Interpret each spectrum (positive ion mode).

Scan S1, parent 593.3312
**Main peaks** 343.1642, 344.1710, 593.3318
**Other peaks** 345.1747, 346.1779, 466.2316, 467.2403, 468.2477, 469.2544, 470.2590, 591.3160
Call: Assigned ions: 468.2477 C26H34N3O5+, 343.1642 C19H23N2O4+. C33H45N4O6+; most likely C33H44N4O6 as [M+H]+. No structure assigned. Retention time: 264 s.
Ranked candidates for C33H44N4O6 [M+H]+: 0.12 CCC1=C(C)C(=O)NC1CC1=NC(=Cc2[nH]c(CC3NC(=O)C(CC)C3C)c(C)c2CCC(=O)O)C(CCC(=O)O)=C1C (in silico); 0.04 CCC=C(C)C(Cc1[nH]c(C=C2N=C(CC3NC(=O)C(C)=C3CC)C(C)=C2CCC(=O)O)c(CCC(=O)O)c1C)NC=O; 0.84 other

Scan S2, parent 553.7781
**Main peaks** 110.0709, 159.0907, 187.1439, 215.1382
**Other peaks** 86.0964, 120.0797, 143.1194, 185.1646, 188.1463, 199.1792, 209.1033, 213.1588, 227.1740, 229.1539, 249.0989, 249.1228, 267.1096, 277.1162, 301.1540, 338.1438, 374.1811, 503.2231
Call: Low-mass fragments fit 86.0964 C5H12N+. Commonly read as 86.0964 (leucine or isoleucine immonium), though other structures fit. Retention time: 256 s.

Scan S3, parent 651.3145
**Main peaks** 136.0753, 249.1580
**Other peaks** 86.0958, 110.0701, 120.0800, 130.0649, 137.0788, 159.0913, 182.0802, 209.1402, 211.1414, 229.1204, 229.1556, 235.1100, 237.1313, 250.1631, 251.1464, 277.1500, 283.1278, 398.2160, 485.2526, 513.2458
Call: Low-mass fragments fit 159.0913 C10H11N2+, 130.0649 C9H8N+, 86.0958 C5H12N+. Commonly read as 159.0913 (tryptophan immonium), though other structures fit. Retention time: 266 s.

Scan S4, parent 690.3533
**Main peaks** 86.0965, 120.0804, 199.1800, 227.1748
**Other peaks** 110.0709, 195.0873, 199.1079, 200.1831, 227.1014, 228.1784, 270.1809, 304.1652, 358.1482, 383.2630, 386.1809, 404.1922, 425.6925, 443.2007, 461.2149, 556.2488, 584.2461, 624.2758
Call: Low-mass fragments fit 86.0965 C5H12N+. Commonly read as 86.0965 (leucine or isoleucine immonium), though other structures fit. Retention time: 254 s.

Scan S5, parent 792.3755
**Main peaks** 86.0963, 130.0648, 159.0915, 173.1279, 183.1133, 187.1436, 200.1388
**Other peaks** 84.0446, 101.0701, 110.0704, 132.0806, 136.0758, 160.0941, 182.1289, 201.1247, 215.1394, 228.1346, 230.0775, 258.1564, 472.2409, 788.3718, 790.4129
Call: Low-mass fragments fit 132.0806 C9H10N+, 130.0648 C9H8N+, 86.0963 C5H12N+. Commonly read as 130.0648 (indole methylene), 86.0963 (leucine or isoleucine immonium), though other structures fit. Retention time: 242 s.

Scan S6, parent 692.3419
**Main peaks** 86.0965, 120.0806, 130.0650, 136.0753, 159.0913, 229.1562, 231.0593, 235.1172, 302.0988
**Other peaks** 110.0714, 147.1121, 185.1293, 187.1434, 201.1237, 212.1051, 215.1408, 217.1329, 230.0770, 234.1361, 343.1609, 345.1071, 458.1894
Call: Low-mass fragments fit 159.0913 C10H11N2+, 130.0650 C9H8N+, 86.0965 C5H12N+. Commonly read as 159.0913 (tryptophan immonium), 130.0650 (indole methylene), 86.0965 (leucine or isoleucine immonium), though other structures fit. Retention time: 251 s.

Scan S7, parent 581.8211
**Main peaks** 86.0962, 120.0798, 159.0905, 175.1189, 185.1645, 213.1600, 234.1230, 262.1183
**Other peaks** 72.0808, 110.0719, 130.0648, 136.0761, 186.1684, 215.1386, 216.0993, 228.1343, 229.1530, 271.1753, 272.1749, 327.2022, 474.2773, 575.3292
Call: Low-mass fragments fit 136.0761 C8H10NO+, 86.0962 C5H12N+, 72.0808 C4H10N+. Commonly read as 136.0761 (tyrosine immonium), 86.0962 (leucine or isoleucine immonium), though other structures fit. Retention time: 249 s.

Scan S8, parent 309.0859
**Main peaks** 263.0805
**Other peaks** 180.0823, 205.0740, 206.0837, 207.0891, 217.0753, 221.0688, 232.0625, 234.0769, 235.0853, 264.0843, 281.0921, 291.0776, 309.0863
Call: Peaks explained: 281.0921 C16H13N2O3+, 263.0805 C16H11N2O2+, 235.0853 C15H11N2O+. [M+H]+ of C17H12N2O4, probably Flazin, O=C(O)c1cc2c([nH]c3ccccc32)c(-c2ccc(CO)o2)n1. Class: Harmala alkaloids. Retention time: 264 s.
Ranked candidates for C17H12N2O4 [M+H]+: 0.81 Flazin, O=C(O)c1cc2c([nH]c3ccccc32)c(-c2ccc(CO)o2)n1; 0.19 other

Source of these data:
Organism: Mus musculus
MS platform: maXis
Preparation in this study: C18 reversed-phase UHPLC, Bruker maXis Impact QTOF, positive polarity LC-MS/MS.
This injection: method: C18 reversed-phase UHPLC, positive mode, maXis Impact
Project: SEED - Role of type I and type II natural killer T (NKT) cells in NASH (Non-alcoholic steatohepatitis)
